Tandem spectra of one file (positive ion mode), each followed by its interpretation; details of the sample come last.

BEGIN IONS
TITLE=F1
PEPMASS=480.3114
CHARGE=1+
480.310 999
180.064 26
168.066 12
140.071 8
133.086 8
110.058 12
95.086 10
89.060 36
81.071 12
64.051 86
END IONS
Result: Fragments with one fitting formula: 168.066 C8H10NO3+, 89.060 C4H9O2+, 81.071 C6H9+. Possible markers: 89.060 (polyethylene glycol unit). Eluted at 445 s.

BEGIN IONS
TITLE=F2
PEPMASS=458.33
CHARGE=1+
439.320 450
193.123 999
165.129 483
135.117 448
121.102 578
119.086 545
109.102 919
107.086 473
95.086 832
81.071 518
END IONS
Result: Fragments with one fitting formula: 119.086 C9H11+, 109.102 C8H13+, 95.086 C7H11+. Eluted at 445 s.

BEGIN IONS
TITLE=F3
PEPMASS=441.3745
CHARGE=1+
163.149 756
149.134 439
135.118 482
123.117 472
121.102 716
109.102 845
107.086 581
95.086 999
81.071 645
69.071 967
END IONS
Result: Fragments with one fitting formula: 163.149 C12H19+, 109.102 C8H13+, 107.086 C8H11+. Eluted at 445 s.

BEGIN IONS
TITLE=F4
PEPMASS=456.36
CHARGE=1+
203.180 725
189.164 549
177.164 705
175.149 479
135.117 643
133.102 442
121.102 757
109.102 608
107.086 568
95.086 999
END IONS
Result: Fragments with one fitting formula: 109.102 C8H13+, 107.086 C8H11+, 95.086 C7H11+. Eluted at 446 s.

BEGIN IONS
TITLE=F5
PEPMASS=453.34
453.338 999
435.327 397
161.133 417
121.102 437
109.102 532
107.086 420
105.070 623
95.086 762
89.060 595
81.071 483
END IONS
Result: Fragments with one fitting formula: 105.070 C8H9+, 95.086 C7H11+, 89.060 C4H9O2+. Possible markers: 89.060 (polyethylene glycol unit). Eluted at 446 s.

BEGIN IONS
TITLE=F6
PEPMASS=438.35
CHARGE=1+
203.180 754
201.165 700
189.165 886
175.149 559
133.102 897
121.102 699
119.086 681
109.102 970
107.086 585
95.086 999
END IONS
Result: Fragments with one fitting formula: 133.102 C10H13+, 119.086 C9H11+, 109.102 C8H13+. Eluted at 446 s.

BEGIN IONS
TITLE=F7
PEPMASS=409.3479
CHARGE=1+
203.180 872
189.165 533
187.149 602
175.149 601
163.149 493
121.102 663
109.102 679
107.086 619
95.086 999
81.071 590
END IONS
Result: Fragments with one fitting formula: 163.149 C12H19+, 109.102 C8H13+, 107.086 C8H11+. Eluted at 446 s.

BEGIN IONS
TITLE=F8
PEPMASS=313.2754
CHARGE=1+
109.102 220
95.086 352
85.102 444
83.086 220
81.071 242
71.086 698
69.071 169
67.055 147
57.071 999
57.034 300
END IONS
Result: Fragments with one fitting formula: 109.102 C8H13+, 95.086 C7H11+. Eluted at 447 s.

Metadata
Source: Euphorbiaceae
Acquired on: Q-Exactive Plus
Study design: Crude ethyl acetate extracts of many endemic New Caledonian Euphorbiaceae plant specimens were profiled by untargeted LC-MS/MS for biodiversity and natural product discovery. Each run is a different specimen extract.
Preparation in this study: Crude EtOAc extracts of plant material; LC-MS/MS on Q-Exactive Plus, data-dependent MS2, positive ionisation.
Method: Q-Exactive Plus, ddMS2, positive mode
Material: plant crude extract
Setting: New Caledonia
Extract: ethyl acetate
Title: New Caledonian Euphorbiaceae part2
Repository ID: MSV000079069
